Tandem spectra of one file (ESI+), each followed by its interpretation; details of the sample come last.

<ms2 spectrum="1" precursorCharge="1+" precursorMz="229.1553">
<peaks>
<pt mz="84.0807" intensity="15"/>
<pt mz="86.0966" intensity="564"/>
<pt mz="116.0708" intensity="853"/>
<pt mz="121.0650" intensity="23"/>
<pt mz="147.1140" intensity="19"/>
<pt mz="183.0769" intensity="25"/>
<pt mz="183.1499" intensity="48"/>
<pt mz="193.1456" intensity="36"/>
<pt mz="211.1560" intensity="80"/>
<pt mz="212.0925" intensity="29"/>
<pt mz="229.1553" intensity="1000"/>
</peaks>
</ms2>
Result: Tentatively H-Ile-Pro-OH, CCC(C)C(N)C(=O)N1CCCC1C(=O)O or a related isomer (C11H20N2O3, [M+H]+). Confidence 0.51. Retention 1.4 min.
Candidates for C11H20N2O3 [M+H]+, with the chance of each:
H-Ile-Pro-OH, CCC(C)C(N)C(=O)N1CCCC1C(=O)O 0.18
Leucylproline, CC(C)CC(N)C(=O)N1CCCC1C(=O)O 0.14
something else 0.68
Peaks:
m/z 229.1553 C11H21N2O3+ (precursor)
m/z 183.1499 C10H19N2O+ (loss of CH2O2)
m/z 116.0708 C5H10NO2+
m/z 86.0966 C5H12N+

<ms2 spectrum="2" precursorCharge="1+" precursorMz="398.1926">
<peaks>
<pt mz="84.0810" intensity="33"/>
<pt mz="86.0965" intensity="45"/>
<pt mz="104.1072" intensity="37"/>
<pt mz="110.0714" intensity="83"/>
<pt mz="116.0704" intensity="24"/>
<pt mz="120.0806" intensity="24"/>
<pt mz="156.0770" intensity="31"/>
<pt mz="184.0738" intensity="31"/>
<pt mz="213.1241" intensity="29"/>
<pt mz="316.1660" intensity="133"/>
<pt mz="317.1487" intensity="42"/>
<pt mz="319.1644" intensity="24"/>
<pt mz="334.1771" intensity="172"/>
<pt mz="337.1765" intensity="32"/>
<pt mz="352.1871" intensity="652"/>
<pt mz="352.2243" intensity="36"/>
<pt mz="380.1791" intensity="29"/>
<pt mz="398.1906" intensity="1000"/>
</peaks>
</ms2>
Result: Tentative composition C18H28N3O7+. Confidence 0.64. Retention 2.1 min.
Peaks:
m/z 398.1906 C18H28N3O7+ (precursor)
m/z 352.1871 C17H26N3O5+ (loss of CH2O2)
m/z 337.1765 C17H25N2O5+ (loss of CH3NO2)
m/z 334.1771 C17H24N3O4+ (loss of CH2O2 + H2O)
m/z 316.1660 C17H22N3O3+ (loss of CH6O4)
m/z 213.1241 C10H17N2O3+
m/z 156.0770 C6H10N3O2+
m/z 110.0714 C5H8N3+
m/z 104.1072 C5H14NO+
m/z 86.0965 C5H12N+
m/z 84.0810 C5H10N+

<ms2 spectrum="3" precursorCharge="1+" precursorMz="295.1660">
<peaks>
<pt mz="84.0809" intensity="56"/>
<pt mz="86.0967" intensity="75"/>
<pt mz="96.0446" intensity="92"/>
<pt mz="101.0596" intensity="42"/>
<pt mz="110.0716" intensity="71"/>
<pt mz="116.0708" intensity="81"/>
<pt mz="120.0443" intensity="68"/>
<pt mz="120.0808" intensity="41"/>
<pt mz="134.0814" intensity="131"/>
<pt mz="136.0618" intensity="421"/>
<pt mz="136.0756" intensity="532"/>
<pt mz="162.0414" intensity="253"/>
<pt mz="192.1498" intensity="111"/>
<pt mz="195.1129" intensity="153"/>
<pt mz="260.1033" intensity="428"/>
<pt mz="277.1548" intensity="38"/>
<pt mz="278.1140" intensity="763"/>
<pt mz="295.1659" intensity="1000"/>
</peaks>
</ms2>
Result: Composition C15H23N2O4+; not identified further. This scan alone may not settle the call. Retention 2.1 min.

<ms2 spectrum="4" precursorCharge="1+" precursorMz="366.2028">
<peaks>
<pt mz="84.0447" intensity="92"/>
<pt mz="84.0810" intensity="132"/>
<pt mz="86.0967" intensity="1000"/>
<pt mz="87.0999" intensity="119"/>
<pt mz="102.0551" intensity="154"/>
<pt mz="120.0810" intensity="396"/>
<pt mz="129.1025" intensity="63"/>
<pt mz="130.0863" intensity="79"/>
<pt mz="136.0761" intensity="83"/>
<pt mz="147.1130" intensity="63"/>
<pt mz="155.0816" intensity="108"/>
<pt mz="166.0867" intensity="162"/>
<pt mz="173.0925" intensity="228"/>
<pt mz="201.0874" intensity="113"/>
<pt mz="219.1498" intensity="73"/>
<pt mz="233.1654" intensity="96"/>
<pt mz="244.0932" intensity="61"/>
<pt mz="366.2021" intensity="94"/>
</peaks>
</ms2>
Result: Tentatively Leu-Ser-Phe, CC(C)CC(N)C(=O)NC(CO)C(=O)NC(Cc1ccccc1)C(=O)O or a related isomer (C18H27N3O5, [M+H]+). Confidence 0.51. Retention 2.1 min.
Peaks:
m/z 366.2021 C18H28N3O5+ (precursor)
m/z 244.0932 C9H14N3O5+
m/z 233.1654 C14H21N2O+
m/z 219.1498 C13H19N2O+
m/z 201.0874 C8H13N2O4+
m/z 173.0925 C7H13N2O3+
m/z 166.0867 C9H12NO2+
m/z 155.0816 C7H11N2O2+
m/z 147.1130 C6H15N2O2+
m/z 136.0761 C8H10NO+
m/z 130.0863 C6H12NO2+
m/z 129.1025 C6H13N2O+
m/z 120.0810 C8H10N+
m/z 102.0551 C4H8NO2+
m/z 86.0967 C5H12N+
m/z 84.0810 C5H10N+
m/z 84.0447 C4H6NO+

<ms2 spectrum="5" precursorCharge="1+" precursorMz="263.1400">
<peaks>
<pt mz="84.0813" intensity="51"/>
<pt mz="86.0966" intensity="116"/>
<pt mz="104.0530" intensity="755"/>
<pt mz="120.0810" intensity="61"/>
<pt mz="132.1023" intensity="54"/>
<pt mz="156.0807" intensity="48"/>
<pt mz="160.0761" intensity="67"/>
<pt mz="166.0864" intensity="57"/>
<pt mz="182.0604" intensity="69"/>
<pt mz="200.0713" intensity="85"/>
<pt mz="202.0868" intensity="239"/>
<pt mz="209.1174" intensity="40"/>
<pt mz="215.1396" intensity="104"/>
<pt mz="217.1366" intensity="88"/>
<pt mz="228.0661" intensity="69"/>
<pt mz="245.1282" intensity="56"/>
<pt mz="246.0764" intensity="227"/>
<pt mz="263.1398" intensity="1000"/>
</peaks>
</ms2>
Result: Tentative composition C14H19N2O3+. This scan alone may not settle the call. Retention 2.1 min.

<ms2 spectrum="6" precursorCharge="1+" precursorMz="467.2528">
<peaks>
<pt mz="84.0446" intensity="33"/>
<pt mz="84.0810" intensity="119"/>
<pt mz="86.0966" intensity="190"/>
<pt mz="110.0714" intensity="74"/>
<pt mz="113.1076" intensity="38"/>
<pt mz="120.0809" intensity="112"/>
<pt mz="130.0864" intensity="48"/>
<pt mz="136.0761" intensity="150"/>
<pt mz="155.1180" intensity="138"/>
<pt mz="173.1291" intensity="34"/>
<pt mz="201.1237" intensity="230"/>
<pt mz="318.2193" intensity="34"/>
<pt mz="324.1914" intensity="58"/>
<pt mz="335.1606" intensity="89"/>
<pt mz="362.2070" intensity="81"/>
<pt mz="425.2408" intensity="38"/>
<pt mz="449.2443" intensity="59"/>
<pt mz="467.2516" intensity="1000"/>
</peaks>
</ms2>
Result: Low-mass fragments fit 173.1291 C8H17N2O2+, 155.1180 C8H15N2O+, 136.0761 C8H10NO+, 130.0864 C6H12NO2+, 120.0809 C8H10N+, 113.1076 C6H13N2+, 110.0714 C5H8N3+, 86.0966 C5H12N+, 84.0810 C5H10N+, 84.0446 C4H6NO+. Retention 2.1 min.

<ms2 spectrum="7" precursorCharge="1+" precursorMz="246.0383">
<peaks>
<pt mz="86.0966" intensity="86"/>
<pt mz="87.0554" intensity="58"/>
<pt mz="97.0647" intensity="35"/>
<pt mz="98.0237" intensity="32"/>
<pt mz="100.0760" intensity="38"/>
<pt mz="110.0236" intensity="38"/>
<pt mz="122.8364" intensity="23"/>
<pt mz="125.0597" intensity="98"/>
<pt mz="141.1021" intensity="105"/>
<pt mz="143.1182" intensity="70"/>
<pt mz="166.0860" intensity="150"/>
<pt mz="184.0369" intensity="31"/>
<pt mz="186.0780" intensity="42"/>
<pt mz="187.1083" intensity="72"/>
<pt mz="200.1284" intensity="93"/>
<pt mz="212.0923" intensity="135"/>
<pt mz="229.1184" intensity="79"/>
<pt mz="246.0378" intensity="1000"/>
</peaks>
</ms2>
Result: Low-mass fragments fit 110.0236 C5H4NO2+, 98.0237 C4H4NO2+, 87.0554 C3H7N2O+. Retention 0.9 min.

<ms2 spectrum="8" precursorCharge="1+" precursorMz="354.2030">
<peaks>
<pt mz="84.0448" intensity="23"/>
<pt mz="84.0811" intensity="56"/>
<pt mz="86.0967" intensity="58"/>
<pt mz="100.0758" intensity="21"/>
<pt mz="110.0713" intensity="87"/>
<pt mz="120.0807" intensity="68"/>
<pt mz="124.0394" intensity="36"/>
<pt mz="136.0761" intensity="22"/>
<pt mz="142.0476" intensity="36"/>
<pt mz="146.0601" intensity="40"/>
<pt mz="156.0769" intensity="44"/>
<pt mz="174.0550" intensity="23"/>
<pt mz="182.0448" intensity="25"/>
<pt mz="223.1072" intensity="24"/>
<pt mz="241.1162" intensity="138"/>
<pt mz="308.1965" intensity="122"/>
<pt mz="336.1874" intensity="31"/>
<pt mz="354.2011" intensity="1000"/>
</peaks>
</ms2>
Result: Tentative composition C17H28N3O5+. Confidence 0.54. Retention 2.1 min.
Peaks:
m/z 354.2011 C17H28N3O5+ (precursor)
m/z 308.1965 C16H26N3O3+ (loss of CH2O2)
m/z 223.1072 C11H15N2O3+
m/z 182.0448 C8H8NO4+
m/z 174.0550 C10H8NO2+
m/z 156.0769 C6H10N3O2+
m/z 146.0601 C9H8NO+
m/z 136.0761 C8H10NO+
m/z 124.0394 C6H6NO2+
m/z 120.0807 C8H10N+
m/z 110.0713 C5H8N3+
m/z 100.0758 C5H10NO+
m/z 86.0967 C5H12N+
m/z 84.0811 C5H10N+
m/z 84.0448 C4H6NO+

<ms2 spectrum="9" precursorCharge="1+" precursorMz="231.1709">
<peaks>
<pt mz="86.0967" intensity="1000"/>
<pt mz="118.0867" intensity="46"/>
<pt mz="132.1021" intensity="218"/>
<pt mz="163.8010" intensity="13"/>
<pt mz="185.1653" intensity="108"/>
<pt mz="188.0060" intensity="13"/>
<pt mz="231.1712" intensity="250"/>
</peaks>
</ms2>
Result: Tentatively H-Ile-Val-OH, CCC(C)C(N)C(=O)NC(C(=O)O)C(C)C or a related isomer (C11H22N2O3, [M+H]+). Confidence 0.50. Retention 1.6 min.
Candidates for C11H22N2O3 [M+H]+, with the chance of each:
H-Ile-Val-OH, CCC(C)C(N)C(=O)NC(C(=O)O)C(C)C 0.50
Leucylvaline, CC(C)CC(N)C(=O)NC(C(=O)O)C(C)C 0.06
something else 0.44
Peaks:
m/z 231.1712 C11H23N2O3+ (precursor)
m/z 185.1653 C10H21N2O+ (loss of CH2O2)
m/z 132.1021 C6H14NO2+ (loss of C5H9NO)
m/z 118.0867 C5H12NO2+
m/z 86.0967 C5H12N+

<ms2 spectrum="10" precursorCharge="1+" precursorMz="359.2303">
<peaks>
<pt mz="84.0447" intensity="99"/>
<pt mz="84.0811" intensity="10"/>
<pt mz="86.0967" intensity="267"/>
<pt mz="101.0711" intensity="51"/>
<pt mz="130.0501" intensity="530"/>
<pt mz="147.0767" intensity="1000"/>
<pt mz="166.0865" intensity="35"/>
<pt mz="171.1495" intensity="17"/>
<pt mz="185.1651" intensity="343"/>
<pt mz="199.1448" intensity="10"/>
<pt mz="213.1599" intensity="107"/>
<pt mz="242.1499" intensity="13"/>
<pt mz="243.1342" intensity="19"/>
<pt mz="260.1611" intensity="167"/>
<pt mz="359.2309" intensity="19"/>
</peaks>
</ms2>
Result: Ion C16H31N4O5+, likely [M+H]+ of C16H30N4O5; structure open. Confidence 0.97. Retention 0.9 min.
Candidates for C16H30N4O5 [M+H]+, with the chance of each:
Val-Leu-Gln, CC(C)CC(NC(=O)C(N)C(C)C)C(=O)NC(CCC(N)=O)C(=O)O 0.21
Val-Ile-Gln, CCC(C)C(NC(=O)C(N)C(C)C)C(=O)NC(CCC(N)=O)C(=O)O 0.12
something else 0.67
Peaks:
m/z 359.2309 C16H31N4O5+ (precursor)
m/z 260.1611 C11H22N3O4+ (loss of C5H9NO)
m/z 213.1599 C11H21N2O2+
m/z 185.1651 C10H21N2O+
m/z 147.0767 C5H11N2O3+
m/z 130.0501 C5H8NO3+
m/z 101.0711 C4H9N2O+
m/z 86.0967 C5H12N+
m/z 84.0447 C4H6NO+

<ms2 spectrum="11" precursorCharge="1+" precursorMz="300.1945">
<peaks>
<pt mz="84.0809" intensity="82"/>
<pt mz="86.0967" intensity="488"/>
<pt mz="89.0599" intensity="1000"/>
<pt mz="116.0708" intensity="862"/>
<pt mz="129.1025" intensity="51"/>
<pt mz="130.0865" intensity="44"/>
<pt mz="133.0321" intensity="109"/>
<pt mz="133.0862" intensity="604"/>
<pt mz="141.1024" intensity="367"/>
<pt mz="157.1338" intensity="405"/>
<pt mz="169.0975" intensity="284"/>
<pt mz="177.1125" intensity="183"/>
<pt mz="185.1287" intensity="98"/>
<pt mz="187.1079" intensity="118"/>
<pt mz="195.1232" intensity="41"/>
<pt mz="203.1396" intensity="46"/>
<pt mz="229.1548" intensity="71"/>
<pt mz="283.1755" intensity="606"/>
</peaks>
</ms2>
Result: Ion C14H26N3O4+, likely [M+H]+ of C14H25N3O4; structure open. Confidence 0.76. Retention 2.1 min.
Candidates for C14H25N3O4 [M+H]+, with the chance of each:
Leu-Ala-Pro, CC(C)CC(N)C(=O)NC(C)C(=O)N1CCCC1C(=O)O 0.08
Ala-Ile-Pro, CCC(C)C(NC(=O)C(C)N)C(=O)N1CCCC1C(=O)O 0.05
Ile-Ala-Pro, CCC(C)C(N)C(=O)NC(C)C(=O)N1CCCC1C(=O)O 0.04
something else 0.83
Peaks:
m/z 229.1548 C11H21N2O3+ (loss of C3H5NO)
m/z 203.1396 C9H19N2O3+ (loss of C5H7NO)
m/z 187.1079 C8H15N2O3+
m/z 185.1287 C9H17N2O2+
m/z 169.0975 C8H13N2O2+
m/z 157.1338 C8H17N2O+
m/z 141.1024 C7H13N2O+
m/z 130.0865 C6H12NO2+
m/z 129.1025 C6H13N2O+
m/z 116.0708 C5H10NO2+
m/z 86.0967 C5H12N+
m/z 84.0809 C5H10N+

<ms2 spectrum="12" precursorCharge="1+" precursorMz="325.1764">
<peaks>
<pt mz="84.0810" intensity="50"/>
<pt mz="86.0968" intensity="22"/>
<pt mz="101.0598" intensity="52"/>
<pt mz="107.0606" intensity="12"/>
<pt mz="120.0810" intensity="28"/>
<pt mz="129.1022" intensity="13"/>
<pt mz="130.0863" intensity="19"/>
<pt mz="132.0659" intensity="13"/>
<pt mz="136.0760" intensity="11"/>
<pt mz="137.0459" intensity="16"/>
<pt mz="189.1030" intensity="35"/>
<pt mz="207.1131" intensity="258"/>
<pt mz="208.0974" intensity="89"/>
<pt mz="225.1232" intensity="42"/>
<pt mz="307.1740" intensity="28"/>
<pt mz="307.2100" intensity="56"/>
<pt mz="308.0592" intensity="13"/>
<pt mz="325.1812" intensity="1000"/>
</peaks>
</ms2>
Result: Tentative formulas, best first: C16H25N2O5+ (82% of fragment height). Top candidate: [M+H]+ of C16H24N2O5. Assuming C16H25N2O5+: assigned ions: 225.1232 C11H17N2O3+, 208.0974 C11H14NO3+, 207.1131 C11H15N2O2+, 189.1030 C11H13N2O+, 136.0760 C8H10NO+, 132.0659 C5H10NO3+, 130.0863 C6H12NO2+, 129.1022 C6H13N2O+, 120.0810 C8H10N+, 107.0606 C6H7N2+, 101.0598 C5H9O2+, 86.0968 C5H12N+, 84.0810 C5H10N+. Retention 2.1 min.

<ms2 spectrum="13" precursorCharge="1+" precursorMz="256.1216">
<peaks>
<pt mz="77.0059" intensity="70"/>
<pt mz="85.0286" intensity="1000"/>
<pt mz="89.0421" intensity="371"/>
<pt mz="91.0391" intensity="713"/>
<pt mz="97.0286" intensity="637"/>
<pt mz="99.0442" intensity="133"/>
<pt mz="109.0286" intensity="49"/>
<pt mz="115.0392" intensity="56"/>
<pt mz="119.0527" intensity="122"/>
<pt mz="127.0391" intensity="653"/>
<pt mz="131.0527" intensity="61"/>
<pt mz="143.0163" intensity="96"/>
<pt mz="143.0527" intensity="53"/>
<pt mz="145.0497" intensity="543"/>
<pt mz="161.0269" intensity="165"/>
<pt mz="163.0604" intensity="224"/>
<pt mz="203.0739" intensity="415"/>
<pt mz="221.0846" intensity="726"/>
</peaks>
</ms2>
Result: Tentatively IPTG, CC(C)SC1OC(CO)C(O)C(O)C1O (C9H18O5S, [M+NH4]+). Confidence 0.59. Retention 0.9 min.
Candidates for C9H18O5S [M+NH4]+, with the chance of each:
IPTG, CC(C)SC1OC(CO)C(O)C(O)C1O 0.59
2-(hydroxymethyl)-6-propylsulfanyloxane-3,4,5-triol, CCCSC1OC(CO)C(O)C(O)C1O 0.11
CC(C)SC1OC(C(O)CO)C(O)C1O 0.04
CCCSC1OC(C(O)CO)C(O)C1O 0.03
something else 0.23
Peaks:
m/z 221.0846 C9H17O4S+ (loss of H2O + NH3)
m/z 203.0739 C9H15O3S+ (loss of 2 H2O + NH3)
m/z 163.0604 C6H11O5+ (loss of C3H11NS)
m/z 161.0269 C6H9O3S+ (loss of C3H13NO2)
m/z 145.0497 C6H9O4+
m/z 143.0527 C7H11OS+
m/z 143.0163 C6H7O2S+
m/z 131.0527 C6H11OS+
m/z 127.0391 C6H7O3+
m/z 119.0527 C5H11OS+
m/z 115.0392 C5H7O3+
m/z 109.0286 C6H5O2+
m/z 99.0442 C5H7O2+
m/z 97.0286 C5H5O2+
m/z 91.0391 C3H7O3+
m/z 89.0421 C4H9S+
m/z 85.0286 C4H5O2+
m/z 77.0059 C2H5OS+

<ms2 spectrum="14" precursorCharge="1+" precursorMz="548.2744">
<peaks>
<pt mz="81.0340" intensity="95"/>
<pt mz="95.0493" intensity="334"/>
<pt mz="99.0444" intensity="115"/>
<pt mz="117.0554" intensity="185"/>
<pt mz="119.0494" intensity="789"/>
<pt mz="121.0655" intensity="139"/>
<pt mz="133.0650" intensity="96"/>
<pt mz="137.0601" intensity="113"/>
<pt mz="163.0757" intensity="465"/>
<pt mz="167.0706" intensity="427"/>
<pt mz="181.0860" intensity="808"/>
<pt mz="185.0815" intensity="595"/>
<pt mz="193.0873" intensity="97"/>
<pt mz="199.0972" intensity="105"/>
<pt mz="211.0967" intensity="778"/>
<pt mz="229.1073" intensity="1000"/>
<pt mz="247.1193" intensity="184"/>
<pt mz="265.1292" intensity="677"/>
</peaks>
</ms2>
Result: Low-mass fragments fit 137.0601 C8H9O2+, 121.0655 C8H9O+, 117.0554 C5H9O3+, 99.0444 C5H7O2+, 95.0493 C6H7O+, 81.0340 C5H5O+. Retention 0.8 min.

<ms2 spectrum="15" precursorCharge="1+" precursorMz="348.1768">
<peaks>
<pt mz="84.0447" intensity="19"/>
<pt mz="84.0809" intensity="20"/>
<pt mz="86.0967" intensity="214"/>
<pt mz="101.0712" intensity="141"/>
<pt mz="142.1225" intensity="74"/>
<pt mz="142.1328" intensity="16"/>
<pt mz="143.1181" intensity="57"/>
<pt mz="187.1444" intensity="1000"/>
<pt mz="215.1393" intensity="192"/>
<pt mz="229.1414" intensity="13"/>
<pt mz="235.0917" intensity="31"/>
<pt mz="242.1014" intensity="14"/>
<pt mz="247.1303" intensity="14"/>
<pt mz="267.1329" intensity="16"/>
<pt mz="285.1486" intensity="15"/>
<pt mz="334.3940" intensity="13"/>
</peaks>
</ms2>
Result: Tentatively Ile-Thr-Asp, CCC(C)C(N)C(=O)NC(C(=O)NC(CC(=O)O)C(=O)O)C(C)O or a related isomer (C14H25N3O7, [M+H]+). Confidence 0.51. Retention 0.8 min.
Peaks:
m/z 215.1393 C10H19N2O3+
m/z 187.1444 C9H19N2O2+
m/z 143.1181 C7H15N2O+
m/z 142.1225 C8H16NO+
m/z 101.0712 C4H9N2O+
m/z 86.0967 C5H12N+

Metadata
Organism: Mus musculus
Acquired on: Q Exactive
Preparation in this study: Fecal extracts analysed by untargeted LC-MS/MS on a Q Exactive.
Sample: medium: normal chow diet; treatment: vehicle; material: feces
Project: BSH diet mouse fecal QE
